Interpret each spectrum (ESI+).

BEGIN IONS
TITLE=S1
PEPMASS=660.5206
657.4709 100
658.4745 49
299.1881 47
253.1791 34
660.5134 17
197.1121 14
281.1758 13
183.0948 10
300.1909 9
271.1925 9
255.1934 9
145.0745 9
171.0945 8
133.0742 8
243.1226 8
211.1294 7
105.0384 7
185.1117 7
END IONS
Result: Best ion formula, uncertain: C38H71NNaO6+. Another ion of the same compound would help confirm this. Some main peaks are unassigned, so the spectrum may be mixed. tR 602 s.

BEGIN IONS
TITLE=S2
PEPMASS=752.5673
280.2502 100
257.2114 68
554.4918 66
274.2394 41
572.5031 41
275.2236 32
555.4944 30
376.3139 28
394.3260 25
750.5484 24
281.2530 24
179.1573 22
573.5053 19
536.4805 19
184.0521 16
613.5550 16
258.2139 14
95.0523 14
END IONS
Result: Mass differences fit C6H12O6 to 572.5031. tR 559 s.

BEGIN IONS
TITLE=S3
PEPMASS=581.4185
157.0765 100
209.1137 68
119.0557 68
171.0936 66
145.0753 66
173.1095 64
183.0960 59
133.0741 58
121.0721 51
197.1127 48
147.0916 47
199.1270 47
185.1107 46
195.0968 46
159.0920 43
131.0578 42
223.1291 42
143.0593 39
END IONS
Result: Fragments with one fitting formula: 159.0920 C10H11N2+, 157.0765 C10H9N2+, 147.0916 C9H11N2+. tR 493 s.

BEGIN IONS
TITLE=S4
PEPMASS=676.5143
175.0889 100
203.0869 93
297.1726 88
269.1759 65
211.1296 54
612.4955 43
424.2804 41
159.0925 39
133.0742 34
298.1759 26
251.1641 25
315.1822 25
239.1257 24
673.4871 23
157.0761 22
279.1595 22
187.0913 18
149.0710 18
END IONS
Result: Mass differences fit CH2O2 + H2O to 612.4955. Fragments with one fitting formula: 157.0761 C10H9N2+. tR 571 s.

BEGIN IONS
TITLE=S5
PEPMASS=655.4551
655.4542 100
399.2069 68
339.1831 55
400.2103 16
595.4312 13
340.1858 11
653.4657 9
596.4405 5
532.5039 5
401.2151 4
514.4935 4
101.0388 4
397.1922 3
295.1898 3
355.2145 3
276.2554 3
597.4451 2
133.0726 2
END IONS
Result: Mass differences fit C2H4O2 to 595.4312. Fragments with one fitting formula: 101.0388 C8H5+. tR 586 s.

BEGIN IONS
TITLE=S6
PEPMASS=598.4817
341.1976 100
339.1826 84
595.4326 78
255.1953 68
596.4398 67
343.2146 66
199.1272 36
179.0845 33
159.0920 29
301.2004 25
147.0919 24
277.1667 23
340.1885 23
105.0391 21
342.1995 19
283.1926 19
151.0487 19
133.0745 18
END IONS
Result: Fragments with one fitting formula: 159.0920 C10H11N2+, 147.0919 C9H11N2+. tR 587 s.

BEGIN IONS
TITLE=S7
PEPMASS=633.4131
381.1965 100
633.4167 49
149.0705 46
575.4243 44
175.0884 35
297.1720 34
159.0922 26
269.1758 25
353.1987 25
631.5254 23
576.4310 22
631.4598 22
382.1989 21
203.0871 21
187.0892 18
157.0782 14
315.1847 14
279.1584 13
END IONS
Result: Fragments with one fitting formula: 159.0922 C10H11N2+. tR 556 s.

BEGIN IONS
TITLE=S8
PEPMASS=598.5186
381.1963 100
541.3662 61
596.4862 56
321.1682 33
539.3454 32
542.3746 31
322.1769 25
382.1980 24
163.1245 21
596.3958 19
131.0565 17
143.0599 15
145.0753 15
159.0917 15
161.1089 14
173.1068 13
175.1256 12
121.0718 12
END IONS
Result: Fragments with one fitting formula: 173.1068 C11H13N2+, 159.0917 C10H11N2+, 143.0599 C9H7N2+. tR 488 s.

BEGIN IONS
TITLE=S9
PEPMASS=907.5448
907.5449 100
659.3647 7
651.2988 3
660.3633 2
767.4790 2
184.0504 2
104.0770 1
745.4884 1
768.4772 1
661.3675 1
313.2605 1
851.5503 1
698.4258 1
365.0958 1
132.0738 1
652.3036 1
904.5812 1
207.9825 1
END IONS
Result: Mass differences fit C6H10O5 to 745.4884. tR 509 s.

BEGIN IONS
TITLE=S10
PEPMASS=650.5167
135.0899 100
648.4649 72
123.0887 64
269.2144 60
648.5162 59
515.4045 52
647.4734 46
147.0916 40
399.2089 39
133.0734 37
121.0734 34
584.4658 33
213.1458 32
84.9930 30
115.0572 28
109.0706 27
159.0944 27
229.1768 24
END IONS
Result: Fragments with one fitting formula: 147.0916 C9H11N2+. tR 561 s.

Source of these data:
Species: Sarcophyton glaucum
MS platform: maXis
Study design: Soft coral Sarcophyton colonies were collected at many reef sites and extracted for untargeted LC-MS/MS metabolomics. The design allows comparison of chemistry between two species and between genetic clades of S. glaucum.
Latitude and longitude as deposited: 7.54 N, 134.47 E
Genotype: clade F
Extract: dichloromethane-methanol (1:1)
Method: C18 reverse phase, ESI positive, maXis
Material: soft coral tissue, dried
Project: Sarcophyton coral samples from Palau
